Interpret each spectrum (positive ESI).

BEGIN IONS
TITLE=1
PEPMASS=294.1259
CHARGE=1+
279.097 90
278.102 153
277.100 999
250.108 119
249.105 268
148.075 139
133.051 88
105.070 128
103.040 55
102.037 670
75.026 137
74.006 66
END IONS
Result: Neutral losses: NH3 to 277.100, CH3NO to 249.105. Best ion formula, uncertain: C14H20N3O2S+. Confidence 0.66. It comes off at 5.9 min.

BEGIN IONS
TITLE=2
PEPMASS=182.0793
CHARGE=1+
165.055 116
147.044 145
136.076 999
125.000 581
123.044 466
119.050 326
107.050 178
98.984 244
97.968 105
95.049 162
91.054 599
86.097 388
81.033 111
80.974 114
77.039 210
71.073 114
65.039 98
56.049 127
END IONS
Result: Neutral losses: NH3 to 165.055, H2O + NH3 to 147.044, CH2O2 to 136.076. Tentatively Tyrosine, NC(Cc1ccc(O)cc1)C(=O)O (C9H11NO3, [M+H]+). Likely class: Carboxylic acids and derivatives. Confidence 0.57. It comes off at 0.9 min.
Chance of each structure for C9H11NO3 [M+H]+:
- Tyrosine, NC(Cc1ccc(O)cc1)C(=O)O, p=57%
- not listed, p=43%

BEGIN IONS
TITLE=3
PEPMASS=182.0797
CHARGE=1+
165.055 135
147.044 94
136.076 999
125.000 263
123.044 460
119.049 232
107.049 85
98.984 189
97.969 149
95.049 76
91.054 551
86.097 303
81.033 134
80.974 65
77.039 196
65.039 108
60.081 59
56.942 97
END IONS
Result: Neutral losses: NH3 to 165.055, CH2O2 to 136.076. [M+H]+ of C9H11NO3, probably Tyrosine, NC(Cc1ccc(O)cc1)C(=O)O. Likely class: Carboxylic acids and derivatives. Confidence 0.87. It comes off at 1.0 min.
Chance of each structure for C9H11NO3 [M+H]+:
- Tyrosine, NC(Cc1ccc(O)cc1)C(=O)O, p=87%
- not listed, p=13%

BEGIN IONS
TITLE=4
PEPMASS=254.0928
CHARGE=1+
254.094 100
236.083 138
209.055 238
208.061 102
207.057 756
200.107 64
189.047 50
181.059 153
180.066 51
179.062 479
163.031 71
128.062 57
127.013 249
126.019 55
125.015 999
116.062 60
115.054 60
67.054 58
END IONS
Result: Neutral losses: H2O to 236.083, C2H5NO2 to 179.062. Fragment formulas: 207.057 C12H12ClO+, 179.062 C11H12Cl+, 125.015 C7H6Cl+. Tentatively 2-(2-chlorophenyl)-2-[hydroxy(methyl)amino]cyclohexan-1-one, CN(O)C1(c2ccccc2Cl)CCCCC1=O (C13H16ClNO2, [M+H]+). Likely class: Benzene and substituted derivatives. Confidence 0.53. It comes off at 5.3 min.
Chance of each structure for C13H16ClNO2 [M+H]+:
- 2-(2-chlorophenyl)-2-[hydroxy(methyl)amino]cyclohexan-1-one, CN(O)C1(c2ccccc2Cl)CCCCC1=O, p=53%
- Cyclohexanone, 2-(2-chlorophenyl)-6-hydroxy-2-(methylamino), CNC1(c2ccccc2Cl)CCCC(O)C1=O, p=14%
- not listed, p=33%

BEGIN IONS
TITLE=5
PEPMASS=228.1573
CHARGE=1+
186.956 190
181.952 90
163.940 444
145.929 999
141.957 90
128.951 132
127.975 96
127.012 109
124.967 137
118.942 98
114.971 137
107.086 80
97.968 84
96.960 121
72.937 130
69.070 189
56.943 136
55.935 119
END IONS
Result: No formula scored well. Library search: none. It comes off at 6.2 min.

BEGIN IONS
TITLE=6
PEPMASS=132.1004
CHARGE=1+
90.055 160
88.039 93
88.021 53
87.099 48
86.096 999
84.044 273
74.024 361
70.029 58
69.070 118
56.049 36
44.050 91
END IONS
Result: Neutral losses: C3H6 to 90.055, CH2O2 to 86.096. [M+H]+ of C6H13NO2; a weak lead is Leucine, CC(C)CC(N)C(=O)O or something close to it. Likely class: Carboxylic acids and derivatives. Confidence 0.54. It comes off at 1.0 min.
Chance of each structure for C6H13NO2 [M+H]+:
- Leucine, CC(C)CC(N)C(=O)O, p=54%
- Isoleucine, CCC(C)C(N)C(=O)O, p=6%
- not listed, p=40%

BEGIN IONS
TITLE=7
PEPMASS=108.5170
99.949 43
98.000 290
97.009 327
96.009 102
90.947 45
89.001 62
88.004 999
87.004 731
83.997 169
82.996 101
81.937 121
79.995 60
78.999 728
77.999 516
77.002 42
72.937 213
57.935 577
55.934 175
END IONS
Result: Reads as inorganic or metal-containing ion. A better scan would help confirm this. Confidence 0.69. It comes off at 6.3 min.

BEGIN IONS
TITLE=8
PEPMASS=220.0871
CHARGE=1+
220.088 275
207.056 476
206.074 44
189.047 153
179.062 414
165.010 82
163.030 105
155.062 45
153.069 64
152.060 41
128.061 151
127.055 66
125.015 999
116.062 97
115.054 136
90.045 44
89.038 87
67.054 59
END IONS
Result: Neutral losses: CH5N to 189.047. Fragments: 179.062 C11H12Cl+, 125.015 C7H6Cl+. Best ion formula, uncertain: C13H15ClN+. Likely class: Benzene and substituted derivatives. Confidence 0.90. It comes off at 4.1 min.

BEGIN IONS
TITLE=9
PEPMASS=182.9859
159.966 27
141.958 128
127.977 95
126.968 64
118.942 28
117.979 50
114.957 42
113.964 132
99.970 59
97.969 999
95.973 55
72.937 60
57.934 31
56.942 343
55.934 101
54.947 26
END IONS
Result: Reads as inorganic or metal-containing ion. Confidence 0.80. It comes off at 2.5 min.

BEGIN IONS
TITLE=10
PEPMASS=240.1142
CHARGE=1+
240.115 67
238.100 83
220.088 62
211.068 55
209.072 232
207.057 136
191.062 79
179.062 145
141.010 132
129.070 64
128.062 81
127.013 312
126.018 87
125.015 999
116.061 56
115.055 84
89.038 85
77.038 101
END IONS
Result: Neutral losses: CH5N to 209.072. Best ion formula, uncertain: C13H19ClNO+. Confidence 0.69. It comes off at 4.4 min.

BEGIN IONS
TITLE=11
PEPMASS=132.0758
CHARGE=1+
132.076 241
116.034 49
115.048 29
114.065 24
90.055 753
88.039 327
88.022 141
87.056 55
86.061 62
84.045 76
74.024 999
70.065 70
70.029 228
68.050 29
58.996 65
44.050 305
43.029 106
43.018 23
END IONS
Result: Fragment formulas: 90.055 C3H8NO2+, 88.039 C3H6NO2+, 87.056 C3H7N2O+, 74.024 C2H4NO2+, 70.029 C3H4NO+, 44.050 C2H6N+. Tentatively Creatine, CN(CC(=O)O)C(=N)N (C4H9N3O2, [M+H]+). Likely class: Carboxylic acids and derivatives. Confidence 0.61. It comes off at 0.5 min.
Chance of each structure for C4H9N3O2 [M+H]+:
- Creatine, CN(CC(=O)O)C(=N)N, p=61%
- 2-carbamimidamidopropanoic acid, CC(NC(=N)N)C(=O)O, p=6%
- not listed, p=33%

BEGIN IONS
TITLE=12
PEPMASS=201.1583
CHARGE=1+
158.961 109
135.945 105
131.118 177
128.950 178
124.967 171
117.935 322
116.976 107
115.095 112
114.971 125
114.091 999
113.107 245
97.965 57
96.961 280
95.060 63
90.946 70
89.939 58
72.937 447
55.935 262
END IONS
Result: Best ion formula, uncertain: C10H21N2O2+. Much of the strong signal is not assigned to this ion. It comes off at 4.1 min.

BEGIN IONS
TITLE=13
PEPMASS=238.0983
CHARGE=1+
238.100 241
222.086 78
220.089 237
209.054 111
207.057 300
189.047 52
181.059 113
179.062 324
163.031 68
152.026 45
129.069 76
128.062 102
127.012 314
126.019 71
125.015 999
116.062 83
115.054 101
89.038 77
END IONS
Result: Neutral losses: H2O to 220.089, CH5N to 207.057. Fragments: 220.089 C13H15ClN+, 207.057 C12H12ClO+, 179.062 C11H12Cl+, 125.015 C7H6Cl+. [M+H]+ of C13H16ClNO; probably Ketamine, CNC1(c2ccccc2Cl)CCCCC1=O or a near isomer. Likely class: Benzene and substituted derivatives. Confidence 0.87. It comes off at 4.1 min.
Chance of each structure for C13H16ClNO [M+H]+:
- Ketamine, CNC1(c2ccccc2Cl)CCCCC1=O, p=41%
- 1-(2-chlorophenyl)-2-methyliminocyclohexan-1-ol, CN=C1CCCCC1(O)c1ccccc1Cl, p=16%
- 2-(2-chlorophenyl)-3-(methylamino)cyclohexan-1-one, CNC1CCCC(=O)C1c1ccccc1Cl, p=4%
- not listed, p=39%

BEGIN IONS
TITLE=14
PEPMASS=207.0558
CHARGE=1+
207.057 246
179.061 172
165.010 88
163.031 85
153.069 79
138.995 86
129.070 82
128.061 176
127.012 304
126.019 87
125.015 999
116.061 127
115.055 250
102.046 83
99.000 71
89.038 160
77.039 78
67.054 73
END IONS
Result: Neutral losses: CO to 179.061. Best ion formula, uncertain: C12H12ClO+. Possibly formed in the source. Confidence 0.69. It comes off at 4.0 min.

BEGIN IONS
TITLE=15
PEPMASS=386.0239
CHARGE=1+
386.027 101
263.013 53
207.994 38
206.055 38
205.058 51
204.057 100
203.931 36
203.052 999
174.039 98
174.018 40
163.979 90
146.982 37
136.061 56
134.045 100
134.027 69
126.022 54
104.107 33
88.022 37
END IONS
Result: Best ion formula, uncertain: C10H14KN5O7P+. Another ion of the same compound would help confirm this. It comes off at 0.6 min.

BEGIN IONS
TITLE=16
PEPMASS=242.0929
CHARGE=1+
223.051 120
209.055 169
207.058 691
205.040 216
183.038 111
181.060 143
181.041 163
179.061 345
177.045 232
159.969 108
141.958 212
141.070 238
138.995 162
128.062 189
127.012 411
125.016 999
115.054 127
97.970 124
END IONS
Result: Neutral losses: H2O + NH3 to 207.058. Fragments with one fitting formula: 141.070 C11H9+, 115.054 C9H7+. No formula scored well. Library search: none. It comes off at 3.4 min.

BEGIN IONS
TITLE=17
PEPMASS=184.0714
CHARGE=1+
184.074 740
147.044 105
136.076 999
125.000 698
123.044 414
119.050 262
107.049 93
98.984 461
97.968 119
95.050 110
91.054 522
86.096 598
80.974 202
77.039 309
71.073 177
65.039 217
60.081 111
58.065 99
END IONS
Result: Neutral losses: C3H9N to 125.000, H3PO4 to 86.096. Composition C5H15NO4P+; not identified further. Likely class: Organonitrogen compounds. Confidence 1.00. It comes off at 0.7 min.

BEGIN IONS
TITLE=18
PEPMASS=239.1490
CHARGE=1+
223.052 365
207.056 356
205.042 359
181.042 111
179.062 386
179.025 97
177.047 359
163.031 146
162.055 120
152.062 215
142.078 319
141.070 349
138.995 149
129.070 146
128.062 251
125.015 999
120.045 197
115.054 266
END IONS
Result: No formula scored well. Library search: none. It comes off at 3.4 min.

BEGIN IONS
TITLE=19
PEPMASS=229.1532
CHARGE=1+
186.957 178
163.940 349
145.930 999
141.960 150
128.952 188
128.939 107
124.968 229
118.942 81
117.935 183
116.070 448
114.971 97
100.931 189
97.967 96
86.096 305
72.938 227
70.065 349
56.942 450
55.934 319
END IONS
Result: Reads as inorganic or metal-containing ion. Confidence 0.80. It comes off at 3.4 min.

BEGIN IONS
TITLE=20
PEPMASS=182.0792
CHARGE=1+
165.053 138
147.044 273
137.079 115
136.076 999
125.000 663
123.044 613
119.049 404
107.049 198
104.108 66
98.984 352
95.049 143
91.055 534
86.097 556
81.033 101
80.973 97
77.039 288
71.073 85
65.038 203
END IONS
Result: Neutral losses: NH3 to 165.053, CH2O2 to 136.076, C2H5NO2 to 107.049. [M+H]+ of C9H11NO3, probably Tyrosine, NC(Cc1ccc(O)cc1)C(=O)O. Likely class: Carboxylic acids and derivatives. Confidence 0.87. It comes off at 0.8 min.
Chance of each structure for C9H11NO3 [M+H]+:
- Tyrosine, NC(Cc1ccc(O)cc1)C(=O)O, p=87%
- not listed, p=13%

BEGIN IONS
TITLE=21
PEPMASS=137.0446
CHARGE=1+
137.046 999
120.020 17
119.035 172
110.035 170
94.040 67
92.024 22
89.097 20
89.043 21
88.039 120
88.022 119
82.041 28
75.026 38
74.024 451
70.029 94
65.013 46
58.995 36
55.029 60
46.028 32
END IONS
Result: Neutral losses: H2O to 119.035, HCN to 110.035, HNCO to 94.040. [M+H]+ of C5H4N4O, probably Hypoxanthine, Oc1ncnc2nc[nH]c12. It comes off at 0.7 min.

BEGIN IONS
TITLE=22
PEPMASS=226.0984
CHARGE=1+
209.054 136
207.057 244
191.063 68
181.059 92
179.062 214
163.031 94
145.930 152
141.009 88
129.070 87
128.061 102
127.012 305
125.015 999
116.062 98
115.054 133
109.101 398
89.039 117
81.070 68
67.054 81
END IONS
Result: Best ion formula, uncertain: C12H17ClNO+. This spectrum alone may not be enough to confirm it. Confidence 0.80. It comes off at 4.2 min.

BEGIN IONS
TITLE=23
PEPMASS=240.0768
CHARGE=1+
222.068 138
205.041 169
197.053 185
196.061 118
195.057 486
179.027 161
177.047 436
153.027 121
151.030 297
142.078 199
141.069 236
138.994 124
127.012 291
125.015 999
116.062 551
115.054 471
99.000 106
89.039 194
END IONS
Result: Neutral losses: H2O to 222.068, H2O + NH3 to 205.041, CH3NO to 195.057. Fragments: 195.057 C11H12ClO+, 177.047 C11H10Cl+, 125.015 C7H6Cl+, 115.054 C9H7+. [M+H]+ of C12H14ClNO2, probably Hydroxynorketamine, NC1(c2ccccc2Cl)CCCC(O)C1=O. Likely class: Benzene and substituted derivatives. Confidence 0.72. It comes off at 2.3 min.
Chance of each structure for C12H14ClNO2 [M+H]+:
- Hydroxynorketamine, NC1(c2ccccc2Cl)CCCC(O)C1=O, p=72%
- not listed, p=28%

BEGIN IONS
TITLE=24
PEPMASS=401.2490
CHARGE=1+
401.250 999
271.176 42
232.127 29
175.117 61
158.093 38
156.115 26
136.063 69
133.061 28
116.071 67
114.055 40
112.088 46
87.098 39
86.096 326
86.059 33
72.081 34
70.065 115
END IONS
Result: Best ion formula, uncertain: C17H33N6O5+. Confidence 0.57. It comes off at 3.4 min.

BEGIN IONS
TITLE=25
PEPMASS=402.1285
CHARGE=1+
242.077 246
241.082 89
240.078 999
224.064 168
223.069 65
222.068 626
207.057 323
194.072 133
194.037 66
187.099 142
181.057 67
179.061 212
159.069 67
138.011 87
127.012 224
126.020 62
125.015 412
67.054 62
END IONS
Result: Neutral losses: C6H10O5 to 240.078, C6H12O6 to 222.068. Fragments with one fitting formula: 67.054 C5H7+. No formula scored well. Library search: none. It comes off at 5.1 min.

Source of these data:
Source: Mus musculus
Acquired on: impact II
Material: kidney
Method: reversed-phase C18, positive mode, Impact II QTOF
Study: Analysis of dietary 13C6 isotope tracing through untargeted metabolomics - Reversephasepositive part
Tags: Kidney
